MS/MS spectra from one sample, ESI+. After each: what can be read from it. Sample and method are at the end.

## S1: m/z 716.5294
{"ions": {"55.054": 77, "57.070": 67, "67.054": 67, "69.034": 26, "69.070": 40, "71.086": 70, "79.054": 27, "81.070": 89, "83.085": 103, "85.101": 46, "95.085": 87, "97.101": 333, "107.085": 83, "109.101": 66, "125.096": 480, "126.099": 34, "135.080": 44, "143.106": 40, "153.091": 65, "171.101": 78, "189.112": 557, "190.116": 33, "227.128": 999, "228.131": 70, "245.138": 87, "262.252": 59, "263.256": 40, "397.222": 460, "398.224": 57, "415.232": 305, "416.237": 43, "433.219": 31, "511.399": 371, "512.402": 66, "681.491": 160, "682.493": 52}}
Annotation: Tentative composition C39H74NO10+. Eluted at 9.5 min.
Assigned peaks: 55.054: C4H7+ | 57.070: C4H9+ | 67.054: C5H7+ | 69.070: C5H9+ | 71.086: C5H11+ | 81.070: C6H9+ | 83.085: C6H11+ | 85.101: C6H13+ | 95.085: C7H11+ | 97.101: C7H13+ | 107.085: C8H11+ | 109.101: C8H13+ | 135.080: C9H11O+ | 143.106: C8H15O2+ | 153.091: C9H13O2+ | 171.101: C9H15O3+ | 189.112: C9H17O4+ | 227.128: C12H19O4+ | 245.138: C12H21O5+ | 262.252: C18H32N+ | 415.232: C21H35O8+ | 511.399: C30H55O6+ | 681.491: C39H69O9+ (H2O + NH3 lost)

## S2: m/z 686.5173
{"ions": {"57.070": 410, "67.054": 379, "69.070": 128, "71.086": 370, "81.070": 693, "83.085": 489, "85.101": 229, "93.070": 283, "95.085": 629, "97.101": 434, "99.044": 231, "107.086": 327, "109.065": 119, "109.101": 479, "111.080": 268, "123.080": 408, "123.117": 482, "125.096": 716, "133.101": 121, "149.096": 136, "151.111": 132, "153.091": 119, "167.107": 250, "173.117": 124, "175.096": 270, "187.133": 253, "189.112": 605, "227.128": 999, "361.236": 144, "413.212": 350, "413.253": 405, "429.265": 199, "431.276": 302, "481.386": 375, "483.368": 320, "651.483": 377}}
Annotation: Tentative composition C38H72NO9+. Eluted at 9.5 min.
Assigned peaks: 57.070: C4H9+ | 67.054: C5H7+ | 69.070: C5H9+ | 71.086: C5H11+ | 81.070: C6H9+ | 83.085: C6H11+ | 85.101: C6H13+ | 93.070: C7H9+ | 95.085: C7H11+ | 97.101: C7H13+ | 99.044: C5H7O2+ | 107.086: C8H11+ | 109.065: C7H9O+ | 109.101: C8H13+ | 111.080: C7H11O+ | 123.117: C9H15+ | 133.101: C10H13+ | 149.096: C10H13O+ | 151.111: C10H15O+ | 153.091: C9H13O2+ | 167.107: C10H15O2+ | 173.117: C9H17O3+ | 175.096: C8H15O4+ | 187.133: C10H19O3+ | 189.112: C9H17O4+ | 227.128: C12H19O4+ | 361.236: C22H33O4+ | 413.253: C22H37O7+ | 483.368: C28H51O6+ | 651.483: C38H67O8+ (H2O + NH3 lost)

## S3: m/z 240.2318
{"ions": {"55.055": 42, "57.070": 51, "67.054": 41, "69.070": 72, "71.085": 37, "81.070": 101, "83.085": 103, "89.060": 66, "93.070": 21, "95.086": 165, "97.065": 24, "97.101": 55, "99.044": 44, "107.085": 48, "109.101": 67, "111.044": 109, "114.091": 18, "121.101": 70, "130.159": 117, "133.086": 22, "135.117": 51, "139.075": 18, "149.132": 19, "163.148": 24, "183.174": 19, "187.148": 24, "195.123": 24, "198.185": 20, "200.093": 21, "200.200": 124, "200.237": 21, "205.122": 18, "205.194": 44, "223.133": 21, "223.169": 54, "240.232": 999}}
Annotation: Tentative composition C15H30NO+. Eluted at 9.6 min.
Assigned peaks: 55.055: C4H7+ (C11H23NO lost) | 57.070: C4H9+ (C11H21NO lost) | 67.054: C5H7+ (C10H23NO lost) | 69.070: C5H9+ (C10H21NO lost) | 71.085: C5H11+ (C10H19NO lost) | 81.070: C6H9+ (C9H21NO lost) | 83.085: C6H11+ (C9H19NO lost) | 93.070: C7H9+ (C8H21NO lost) | 95.086: C7H11+ (C8H19NO lost) | 97.065: C6H9O+ (C9H21N lost) | 97.101: C7H13+ (C8H17NO lost) | 107.085: C8H11+ (C7H19NO lost) | 109.101: C8H13+ (C7H17NO lost) | 114.091: C6H12NO+ (C9H18 lost) | 130.159: C8H20N+ (C7H10O lost) | 163.148: C12H19+ (C3H11NO lost) | 183.174: C12H23O+ (C3H7N lost) | 198.185: C12H24NO+ (C3H6 lost) | 200.200: C12H26NO+ (C3H4 lost) | 205.194: C15H25+ (H2O + NH3 lost) | 240.232: C15H30NO+ precursor

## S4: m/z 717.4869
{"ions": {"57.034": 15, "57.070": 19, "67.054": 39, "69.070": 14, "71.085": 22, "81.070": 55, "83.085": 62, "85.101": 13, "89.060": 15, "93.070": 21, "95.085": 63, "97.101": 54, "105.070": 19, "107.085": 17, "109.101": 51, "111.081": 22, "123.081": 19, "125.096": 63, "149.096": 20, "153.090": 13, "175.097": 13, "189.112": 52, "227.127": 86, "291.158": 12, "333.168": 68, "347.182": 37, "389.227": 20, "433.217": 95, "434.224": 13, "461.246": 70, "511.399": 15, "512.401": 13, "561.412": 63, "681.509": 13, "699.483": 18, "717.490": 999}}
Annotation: Mass differences fit HCl to 681.509. Low-mass fragments fit 149.096 C10H13O+, 111.081 C7H11O+, 109.101 C8H13+, 107.085 C8H11+, 105.070 C8H9+, 97.101 C7H13+, 95.085 C7H11+, 93.070 C7H9+, 89.060 C4H9O2+, 85.101 C6H13+, 83.085 C6H11+, 81.070 C6H9+, 71.085 C5H11+, 69.070 C5H9+, 67.054 C5H7+, 57.070 C4H9+, 57.034 C3H5O+. Often a marker: 89.060 (polyethylene glycol unit); isomers are possible. No confident formula. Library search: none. Eluted at 9.6 min.

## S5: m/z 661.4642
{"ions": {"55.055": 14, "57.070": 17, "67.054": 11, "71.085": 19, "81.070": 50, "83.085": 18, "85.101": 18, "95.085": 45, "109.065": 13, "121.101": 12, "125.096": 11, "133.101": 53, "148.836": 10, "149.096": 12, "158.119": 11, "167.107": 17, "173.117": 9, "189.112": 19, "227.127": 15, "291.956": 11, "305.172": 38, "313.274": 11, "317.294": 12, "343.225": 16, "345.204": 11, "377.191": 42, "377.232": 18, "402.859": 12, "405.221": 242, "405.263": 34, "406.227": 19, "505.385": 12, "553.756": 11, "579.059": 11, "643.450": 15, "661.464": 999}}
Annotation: Tentative composition C37H66NaO8+. Eluted at 9.6 min.

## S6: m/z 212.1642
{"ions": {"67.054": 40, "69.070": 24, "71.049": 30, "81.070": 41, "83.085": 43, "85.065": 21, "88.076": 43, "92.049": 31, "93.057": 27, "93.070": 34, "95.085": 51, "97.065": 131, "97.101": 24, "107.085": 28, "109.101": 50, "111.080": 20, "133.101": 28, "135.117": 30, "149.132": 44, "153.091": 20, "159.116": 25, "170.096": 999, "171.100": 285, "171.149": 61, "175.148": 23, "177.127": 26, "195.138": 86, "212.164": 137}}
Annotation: Tentative composition C12H22NO2+. Much of the strong signal is not assigned to this ion. Eluted at 9.6 min.

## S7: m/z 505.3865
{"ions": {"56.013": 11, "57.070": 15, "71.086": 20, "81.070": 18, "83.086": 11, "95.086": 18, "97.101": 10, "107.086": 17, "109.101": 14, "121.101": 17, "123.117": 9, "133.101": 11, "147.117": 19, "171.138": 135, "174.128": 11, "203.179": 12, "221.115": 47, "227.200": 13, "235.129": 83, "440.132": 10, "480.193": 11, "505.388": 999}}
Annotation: Low-mass fragments fit 174.128 C12H16N+, 171.138 C10H19O2+, 147.117 C11H15+, 133.101 C10H13+, 109.101 C8H13+, 107.086 C8H11+, 97.101 C7H13+, 95.086 C7H11+, 83.086 C6H11+, 81.070 C6H9+, 71.086 C5H11+, 57.070 C4H9+, 56.013 C2H2NO+. No confident formula. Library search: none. Eluted at 9.6 min.

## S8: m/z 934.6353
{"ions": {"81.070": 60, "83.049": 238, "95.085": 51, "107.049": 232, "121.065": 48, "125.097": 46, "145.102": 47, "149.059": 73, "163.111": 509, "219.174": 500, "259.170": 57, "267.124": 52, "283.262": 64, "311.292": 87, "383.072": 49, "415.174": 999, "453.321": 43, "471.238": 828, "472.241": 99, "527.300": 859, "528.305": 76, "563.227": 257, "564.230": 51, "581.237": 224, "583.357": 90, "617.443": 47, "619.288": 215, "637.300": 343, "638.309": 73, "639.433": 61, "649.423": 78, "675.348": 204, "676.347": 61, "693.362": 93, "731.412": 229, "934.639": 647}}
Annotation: Likely CC(C)(C)c1cc(CCC(=O)OCC(CO)(COC(=O)CCc2cc(C(C)(C)C)c(O)c(C(C)(C)C)c2)COC(=O)CCc2cc(C(C)(C)C)c(O)c(C(C)(C)C)c2)cc(C(C)(C)C)c1O (C56H84O10, [M+NH4]+). Eluted at 9.6 min.
Assigned peaks: 81.070: C6H9+ | 83.049: C5H7O+ | 95.085: C7H11+ | 107.049: C7H7O+ hydroxybenzyl | 121.065: C8H9O+ | 145.102: C11H13+ | 149.059: C9H9O2+ | 163.111: C11H15O+ | 219.174: C15H23O+ from *Cc1cc(C(C)(C)C)c(O)c(C(C)(C)C)c1 | 415.174: C23H27O7+ | 453.321: C26H45O6+ | 471.238: C27H35O7+ | 527.300: C31H43O7+ | 581.237: C32H37O10+ | 637.300: C36H45O10+ | 693.362: C40H53O10+ | 934.639: C56H88NO10+ precursor
Structure candidates for C56H84O10 [M+NH4]+, most likely first: 74% CC(C)(C)c1cc(CCC(=O)OCC(CO)(COC(=O)CCc2cc(C(C)(C)C)c(O)c(C(C)(C)C)c2)COC(=O)CCc2cc(C(C)(C)C)c(O)c(C(C)(C)C)c2)cc(C(C)(C)C)c1O | 26% something else

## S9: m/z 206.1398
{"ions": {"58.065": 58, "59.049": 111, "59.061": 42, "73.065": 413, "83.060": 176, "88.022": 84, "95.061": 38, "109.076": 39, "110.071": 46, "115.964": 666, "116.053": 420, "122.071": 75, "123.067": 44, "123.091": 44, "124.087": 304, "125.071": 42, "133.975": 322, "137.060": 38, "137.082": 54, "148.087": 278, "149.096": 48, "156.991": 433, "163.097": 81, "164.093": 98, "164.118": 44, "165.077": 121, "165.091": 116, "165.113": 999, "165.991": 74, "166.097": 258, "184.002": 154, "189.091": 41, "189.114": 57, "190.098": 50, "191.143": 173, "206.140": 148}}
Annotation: Ion formula C10H16N5+; adduct and structure open. This scan alone may not settle the call. Much of the strong signal is not assigned to this ion. Eluted at 9.7 min.

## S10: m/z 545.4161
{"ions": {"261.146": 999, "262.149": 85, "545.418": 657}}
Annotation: Tentative composition C32H58NaO5+. This scan alone may not settle the call. Eluted at 9.8 min.
Assigned peaks: 261.146: C14H22NaO3+ | 545.418: C32H58NaO5+ precursor

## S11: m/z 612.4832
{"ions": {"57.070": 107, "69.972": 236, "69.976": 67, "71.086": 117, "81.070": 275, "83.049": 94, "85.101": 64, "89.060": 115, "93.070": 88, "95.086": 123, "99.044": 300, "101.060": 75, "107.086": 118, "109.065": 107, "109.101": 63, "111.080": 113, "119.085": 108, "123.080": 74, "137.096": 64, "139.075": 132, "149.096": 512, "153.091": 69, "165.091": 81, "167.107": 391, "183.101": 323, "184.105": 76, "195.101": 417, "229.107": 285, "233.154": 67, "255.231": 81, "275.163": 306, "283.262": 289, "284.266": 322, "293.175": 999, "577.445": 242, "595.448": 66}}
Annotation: Tentative composition C35H66NO7+. Eluted at 9.8 min.
Assigned peaks: 57.070: C4H9+ | 71.086: C5H11+ | 81.070: C6H9+ | 83.049: C5H7O+ | 85.101: C6H13+ | 93.070: C7H9+ | 95.086: C7H11+ | 99.044: C5H7O2+ | 101.060: C5H9O2+ | 107.086: C8H11+ | 109.065: C7H9O+ | 109.101: C8H13+ | 111.080: C7H11O+ | 119.085: C9H11+ | 137.096: C9H13O+ | 139.075: C8H11O2+ | 149.096: C10H13O+ | 153.091: C9H13O2+ | 165.091: C10H13O2+ | 167.107: C10H15O2+ | 183.101: C10H15O3+ | 195.101: C11H15O3+ | 229.107: C11H17O5+ | 233.154: C15H21O2+ | 275.163: C17H23O3+ | 283.262: C18H35O2+ | 293.175: C17H25O4+ | 577.445: C35H61O6+ (H2O + NH3 lost)

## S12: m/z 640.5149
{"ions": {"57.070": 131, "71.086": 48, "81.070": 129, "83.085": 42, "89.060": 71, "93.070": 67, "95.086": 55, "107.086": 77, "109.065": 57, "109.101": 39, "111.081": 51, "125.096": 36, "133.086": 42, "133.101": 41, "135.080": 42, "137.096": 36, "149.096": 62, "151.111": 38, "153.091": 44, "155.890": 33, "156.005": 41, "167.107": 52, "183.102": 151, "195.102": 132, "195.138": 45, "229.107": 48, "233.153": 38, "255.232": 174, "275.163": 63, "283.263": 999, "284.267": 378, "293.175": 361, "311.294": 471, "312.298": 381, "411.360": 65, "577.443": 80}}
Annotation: Ion C37H70NO7+, likely [M+NH4]+ of C37H66O7; structure open. Eluted at 9.8 min.
Assigned peaks: 57.070: C4H9+ | 71.086: C5H11+ | 81.070: C6H9+ | 83.085: C6H11+ | 93.070: C7H9+ | 95.086: C7H11+ | 107.086: C8H11+ | 109.065: C7H9O+ | 111.081: C7H11O+ | 133.101: C10H13+ | 135.080: C9H11O+ | 149.096: C10H13O+ | 153.091: C9H13O2+ | 167.107: C10H15O2+ | 183.102: C10H15O3+ | 195.102: C11H15O3+ | 195.138: C12H19O2+ | 229.107: C11H17O5+ | 255.232: C16H31O2+ | 275.163: C17H23O3+ | 283.263: C18H35O2+ | 293.175: C17H25O4+ | 311.294: C20H39O2+

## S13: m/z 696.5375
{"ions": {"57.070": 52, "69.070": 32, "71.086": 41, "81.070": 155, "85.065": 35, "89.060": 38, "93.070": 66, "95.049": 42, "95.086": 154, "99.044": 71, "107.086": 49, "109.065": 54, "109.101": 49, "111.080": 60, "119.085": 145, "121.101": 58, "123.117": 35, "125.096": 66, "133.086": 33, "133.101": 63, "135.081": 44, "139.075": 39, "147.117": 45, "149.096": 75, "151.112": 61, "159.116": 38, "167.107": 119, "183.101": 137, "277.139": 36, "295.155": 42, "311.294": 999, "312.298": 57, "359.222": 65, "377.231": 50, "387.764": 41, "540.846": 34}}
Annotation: Low-mass fragments fit 167.107 C10H15O2+, 151.112 C10H15O+, 149.096 C10H13O+, 133.101 C10H13+, 119.085 C9H11+, 111.080 C7H11O+, 109.065 C7H9O+, 99.044 C5H7O2+, 95.086 C7H11+, 93.070 C7H9+, 81.070 C6H9+, 57.070 C4H9+. Candidate ion formulas, none certain: C38H75NNaO8+, score 0.13. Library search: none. Eluted at 9.9 min.

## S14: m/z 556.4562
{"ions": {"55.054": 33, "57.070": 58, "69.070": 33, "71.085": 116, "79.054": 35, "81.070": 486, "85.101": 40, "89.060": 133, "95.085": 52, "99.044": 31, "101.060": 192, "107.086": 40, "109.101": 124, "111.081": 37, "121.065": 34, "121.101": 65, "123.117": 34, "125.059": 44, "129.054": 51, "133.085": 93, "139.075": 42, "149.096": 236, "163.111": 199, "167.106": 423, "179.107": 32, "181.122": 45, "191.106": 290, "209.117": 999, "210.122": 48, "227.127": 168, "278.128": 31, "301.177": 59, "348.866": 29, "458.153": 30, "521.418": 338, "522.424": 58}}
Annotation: Ion C32H62NO6+, likely [M+NH4]+ of C32H58O6; structure open. Eluted at 9.9 min.
Assigned peaks: 57.070: C4H9+ | 71.085: C5H11+ | 81.070: C6H9+ | 85.101: C6H13+ | 95.085: C7H11+ | 101.060: C5H9O2+ | 109.101: C8H13+ | 125.059: C7H9O2+ | 129.054: C6H9O3+ | 139.075: C8H11O2+ | 149.096: C10H13O+ | 163.111: C11H15O+ | 167.106: C10H15O2+ | 181.122: C11H17O2+ | 191.106: C12H15O2+ | 209.117: C12H17O3+ | 227.127: C12H19O4+

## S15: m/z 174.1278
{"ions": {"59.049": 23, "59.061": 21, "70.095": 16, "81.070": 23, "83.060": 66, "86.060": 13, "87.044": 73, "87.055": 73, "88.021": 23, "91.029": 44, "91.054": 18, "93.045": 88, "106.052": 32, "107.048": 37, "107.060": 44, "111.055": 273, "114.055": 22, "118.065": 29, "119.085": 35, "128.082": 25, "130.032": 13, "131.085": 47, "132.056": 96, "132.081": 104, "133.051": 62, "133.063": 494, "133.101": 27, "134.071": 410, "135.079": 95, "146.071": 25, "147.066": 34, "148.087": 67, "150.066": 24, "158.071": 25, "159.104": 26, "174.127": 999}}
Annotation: Tentative composition C12H16N+. Eluted at 10.0 min.

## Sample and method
Source given for the study: built environment
MS platform: Q Exactive
Method: C18 positive ESI Q Exactive Plus
Extract: 50% ethanol
Study: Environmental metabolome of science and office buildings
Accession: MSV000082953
